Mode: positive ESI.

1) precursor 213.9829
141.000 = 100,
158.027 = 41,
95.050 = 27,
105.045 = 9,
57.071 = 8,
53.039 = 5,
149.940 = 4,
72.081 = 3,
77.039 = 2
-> No confident formula. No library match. The spectrum may be mixed. Elutes at 883 s. Energy setting: 35.

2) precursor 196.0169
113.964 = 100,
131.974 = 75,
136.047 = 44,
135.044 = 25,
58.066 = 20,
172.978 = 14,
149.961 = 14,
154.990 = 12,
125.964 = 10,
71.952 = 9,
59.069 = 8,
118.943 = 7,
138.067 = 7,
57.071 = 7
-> Likely inorganic or metal-containing ion. Elutes at 883 s. Energy setting: 35.

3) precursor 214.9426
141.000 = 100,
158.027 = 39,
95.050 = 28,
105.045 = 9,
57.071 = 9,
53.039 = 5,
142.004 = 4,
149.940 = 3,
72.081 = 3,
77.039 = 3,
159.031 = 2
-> No confident formula. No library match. The spectrum may be mixed. Elutes at 884 s. Energy setting: 35.

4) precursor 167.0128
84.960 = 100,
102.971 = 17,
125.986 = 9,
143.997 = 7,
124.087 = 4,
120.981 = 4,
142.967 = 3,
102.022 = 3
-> Probably not a sample metabolite as such: calcium adduct ion, CaC5H7N2O2+. Elutes at 884 s. Energy setting: 35.

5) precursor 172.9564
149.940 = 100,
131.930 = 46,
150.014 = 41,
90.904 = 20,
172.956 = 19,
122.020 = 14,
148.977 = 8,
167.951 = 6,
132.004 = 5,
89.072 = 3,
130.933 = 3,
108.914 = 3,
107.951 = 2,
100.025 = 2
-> Likely inorganic or metal-containing ion. Elutes at 884 s. Energy setting: 35.

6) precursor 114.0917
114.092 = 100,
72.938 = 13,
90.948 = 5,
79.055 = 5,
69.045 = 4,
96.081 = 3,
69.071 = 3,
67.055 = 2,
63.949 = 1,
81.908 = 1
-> The ion is C6H12NO+. The spectrum may be mixed. Elutes at 884 s. Energy setting: 35.

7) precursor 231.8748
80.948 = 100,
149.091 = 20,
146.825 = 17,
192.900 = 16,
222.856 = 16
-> Likely inorganic or metal-containing ion. Elutes at 884 s. Energy setting: 35.

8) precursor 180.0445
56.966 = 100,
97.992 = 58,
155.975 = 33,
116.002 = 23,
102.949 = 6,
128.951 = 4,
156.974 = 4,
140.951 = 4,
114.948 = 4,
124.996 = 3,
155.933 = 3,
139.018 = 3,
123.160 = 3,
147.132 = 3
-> Probably not a sample metabolite as such: calcium adduct ion, CaC6H10N3O+. A better scan would help confirm this. Elutes at 886 s. Energy setting: 35.

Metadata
Instrument: Thermo Q Exactive HF hybrid Orbitrap
Study design: Particulate metabolites were measured in surface seawater near the Hawaiian coast during a volcanic eruption. Stations differ in impact from lava-driven upwelling, with one station inside a phytoplankton bloom and another oligotrophic. The study asks how community metabolism differs between them.
Run type: pooled QC
Sample: material: Phytoplankton
Data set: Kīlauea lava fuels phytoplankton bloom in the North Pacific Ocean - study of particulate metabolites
